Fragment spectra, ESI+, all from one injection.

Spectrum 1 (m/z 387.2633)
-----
    80.899,5
    137.940,7
    152.904,6
    159.012,4
    166.834,3
    166.947,5
    178.096,33
    178.864,5
    179.102,5
    183.125,6
    196.105,4
    203.238,4
    205.110,100 "C12H15NO2+•"
    205.147,7
    206.051,6
    206.111,23
    207.109,5
    210.014,3
    244.075,4
    268.933,5
    276.120,5
    285.098,4
    299.003,5
    328.101,5
    331.202,3
    339.213,4
    358.659,4
-----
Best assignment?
Ion C23H35N2O3+, likely [M+H]+ of C23H34N2O3; structure open. This scan alone may not settle the call. Retention 3.7 min.

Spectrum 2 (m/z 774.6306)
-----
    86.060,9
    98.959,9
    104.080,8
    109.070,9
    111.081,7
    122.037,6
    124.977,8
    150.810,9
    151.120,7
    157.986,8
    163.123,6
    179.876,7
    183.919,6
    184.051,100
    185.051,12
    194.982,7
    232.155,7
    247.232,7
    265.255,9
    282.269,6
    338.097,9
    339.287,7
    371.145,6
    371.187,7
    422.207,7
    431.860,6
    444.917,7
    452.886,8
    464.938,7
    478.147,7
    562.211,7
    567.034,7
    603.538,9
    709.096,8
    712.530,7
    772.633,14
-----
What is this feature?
By mass alone: 111.081 C7H11O+, 86.060 C4H8NO+. Retention 5.6 min.

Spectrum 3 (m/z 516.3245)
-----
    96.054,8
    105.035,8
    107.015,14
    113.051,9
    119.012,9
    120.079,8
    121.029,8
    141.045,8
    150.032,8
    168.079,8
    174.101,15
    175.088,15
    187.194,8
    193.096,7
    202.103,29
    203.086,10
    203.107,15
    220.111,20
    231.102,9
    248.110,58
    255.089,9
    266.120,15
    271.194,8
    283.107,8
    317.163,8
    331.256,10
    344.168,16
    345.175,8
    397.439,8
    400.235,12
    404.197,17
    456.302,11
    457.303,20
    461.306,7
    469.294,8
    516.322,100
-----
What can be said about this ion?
Losses from the precursor: C2H4O2 to 456.302. By mass alone: 141.045 C9H5N2+. Retention 6.8 min.

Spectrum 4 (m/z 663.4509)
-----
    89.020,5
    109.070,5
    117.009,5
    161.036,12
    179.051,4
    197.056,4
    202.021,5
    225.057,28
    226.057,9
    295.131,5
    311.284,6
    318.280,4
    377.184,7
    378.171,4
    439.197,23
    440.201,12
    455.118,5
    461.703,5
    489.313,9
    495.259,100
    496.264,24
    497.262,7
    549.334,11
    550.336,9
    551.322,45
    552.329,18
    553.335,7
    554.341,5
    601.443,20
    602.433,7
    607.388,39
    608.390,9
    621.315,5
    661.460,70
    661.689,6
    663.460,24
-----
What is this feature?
Ion C42H64O4P+, likely [M+H]+ of C42H63O4P; structure open. Much of the strong signal is not assigned to this ion. Retention 7.2 min.

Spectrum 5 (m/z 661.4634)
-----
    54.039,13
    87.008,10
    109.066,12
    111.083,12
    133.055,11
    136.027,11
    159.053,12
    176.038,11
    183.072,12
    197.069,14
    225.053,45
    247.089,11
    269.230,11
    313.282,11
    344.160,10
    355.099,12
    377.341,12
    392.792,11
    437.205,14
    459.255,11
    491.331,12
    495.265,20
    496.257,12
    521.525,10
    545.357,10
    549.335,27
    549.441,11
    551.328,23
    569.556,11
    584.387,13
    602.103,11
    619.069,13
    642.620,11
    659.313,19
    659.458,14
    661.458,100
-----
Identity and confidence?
By mass alone: 109.066 C7H9O+, 87.008 C3H3O3+. Retention 7.0 min.

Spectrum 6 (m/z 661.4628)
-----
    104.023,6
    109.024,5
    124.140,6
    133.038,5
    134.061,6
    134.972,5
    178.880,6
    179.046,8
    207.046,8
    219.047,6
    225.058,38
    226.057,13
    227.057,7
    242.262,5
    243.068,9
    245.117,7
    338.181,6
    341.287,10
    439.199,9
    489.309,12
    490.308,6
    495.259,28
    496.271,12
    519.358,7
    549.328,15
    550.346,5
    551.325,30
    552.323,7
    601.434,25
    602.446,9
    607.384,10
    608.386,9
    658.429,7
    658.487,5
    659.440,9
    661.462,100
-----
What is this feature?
Best ion formula, uncertain: C37H66NaO8+. This spectrum alone may not be enough to confirm it. Much of the strong signal is not assigned to this ion. Retention 7.1 min.

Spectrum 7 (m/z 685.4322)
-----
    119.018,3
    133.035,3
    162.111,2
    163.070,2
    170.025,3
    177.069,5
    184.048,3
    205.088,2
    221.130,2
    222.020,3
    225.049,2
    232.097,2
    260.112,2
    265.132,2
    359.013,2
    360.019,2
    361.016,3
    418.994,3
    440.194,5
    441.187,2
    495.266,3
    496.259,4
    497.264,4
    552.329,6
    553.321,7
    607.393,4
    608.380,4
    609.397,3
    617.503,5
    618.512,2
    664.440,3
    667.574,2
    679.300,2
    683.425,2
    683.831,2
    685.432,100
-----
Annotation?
Best ion formula, uncertain: C42H63NaO4P+. Another ion of the same compound would help confirm this. Retention 7.1 min.

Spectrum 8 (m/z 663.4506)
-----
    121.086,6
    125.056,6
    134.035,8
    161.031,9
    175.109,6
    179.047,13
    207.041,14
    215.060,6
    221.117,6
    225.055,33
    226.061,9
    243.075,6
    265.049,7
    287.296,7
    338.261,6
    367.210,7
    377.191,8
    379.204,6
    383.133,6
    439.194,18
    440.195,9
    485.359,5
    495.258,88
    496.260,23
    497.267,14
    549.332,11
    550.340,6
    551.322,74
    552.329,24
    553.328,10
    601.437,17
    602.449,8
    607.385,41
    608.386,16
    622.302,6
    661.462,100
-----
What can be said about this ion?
Ion C42H64O4P+, likely [M+H]+ of C42H63O4P; structure open. Much of the strong signal is not assigned to this ion. Retention 7.2 min.

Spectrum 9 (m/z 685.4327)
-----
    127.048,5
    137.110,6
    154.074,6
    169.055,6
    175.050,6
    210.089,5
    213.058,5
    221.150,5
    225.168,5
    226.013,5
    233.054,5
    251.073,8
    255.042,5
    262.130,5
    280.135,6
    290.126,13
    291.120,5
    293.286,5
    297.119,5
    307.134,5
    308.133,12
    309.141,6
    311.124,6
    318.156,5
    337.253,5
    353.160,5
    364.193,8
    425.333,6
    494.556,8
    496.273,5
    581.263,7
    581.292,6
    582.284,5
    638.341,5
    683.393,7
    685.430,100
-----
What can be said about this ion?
Best ion formula, uncertain: C42H63NaO4P+. Another ion of the same compound would help confirm this. Retention 6.9 min.

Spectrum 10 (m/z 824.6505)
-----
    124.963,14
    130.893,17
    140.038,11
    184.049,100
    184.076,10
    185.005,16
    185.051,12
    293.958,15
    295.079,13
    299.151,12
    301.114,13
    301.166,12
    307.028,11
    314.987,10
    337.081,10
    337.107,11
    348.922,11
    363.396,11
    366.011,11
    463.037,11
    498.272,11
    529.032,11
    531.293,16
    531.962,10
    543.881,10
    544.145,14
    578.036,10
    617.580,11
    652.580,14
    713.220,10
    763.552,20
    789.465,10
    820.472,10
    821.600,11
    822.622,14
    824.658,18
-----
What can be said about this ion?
Best ion formula, uncertain: C48H91NO7P+. This spectrum alone may not be enough to confirm it. Retention 5.5 min.

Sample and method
Source: Homo sapiens
Instrument: maXis
Preparation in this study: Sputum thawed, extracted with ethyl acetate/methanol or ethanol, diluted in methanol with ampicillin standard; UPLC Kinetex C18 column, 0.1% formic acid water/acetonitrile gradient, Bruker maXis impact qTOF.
Material: mouth rinse
Method: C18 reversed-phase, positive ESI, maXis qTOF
Project: Cross Sectional CF Sputum Samples
Keywords: cystic fibrosis, sputum
MassIVE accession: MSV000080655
